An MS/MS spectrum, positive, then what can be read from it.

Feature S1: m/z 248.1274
55.0544 : 9.1 (C4H7+); 57.0335 : 5.3 (C3H5O+); 57.0700 : 4.6 (C4H9+); 61.0107 : 30.1; 67.0542 : 6.8 (C5H7+); 69.0698 : 55.0 (C5H9+); 70.0650 : 66.9 (C4H8N+); 71.0491 : 5.1 (C4H7O+); 71.0853 : 2.5; 73.0282 : 4.5 (C3H5O2+); 73.0646 : 3.3; 79.0542 : 10.3 (C6H7+); 81.0698 : 11.2 (C6H9+); 83.0853 : 11.5 (C6H11+); 91.0625 : 2.3; 93.0698 : 14.7 (C7H9+); 95.0851 : 11.4 (C7H11+); 97.0646 : 21.8 (C6H9O+); 98.9842 : 2.9; 105.0698 : 40.6 (C8H9+); 107.0854 : 14.0 (C8H11+); 109.1008 : 5.2 (C8H13+); 111.0799 : 2.8; 111.1166 : 8.4 (C8H15+); 113.0484 : 2.5; 116.0704 : 62.4 (C5H10NO2+); 130.0649 : 3.3; 131.0683 : 3.9; 135.1165 : 44.8 (C10H15+); 143.0878 : 4.2; 153.1271 : 48.7; 171.1379 : 11.4; 202.1211 : 9.1; 230.0437 : 4.0; 231.1408 : 100.0; 248.1290 : 11.3 (precursor)
Best ion formula, uncertain: C14H18NO3+. It comes off at 304 s.

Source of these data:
Species: Mus musculus
MS platform: Q Exactive
Genotype: heterozygous Baat knockout
Extract: 70% methanol
Material: feces
Data set: BAAT knockout mouse metabolome
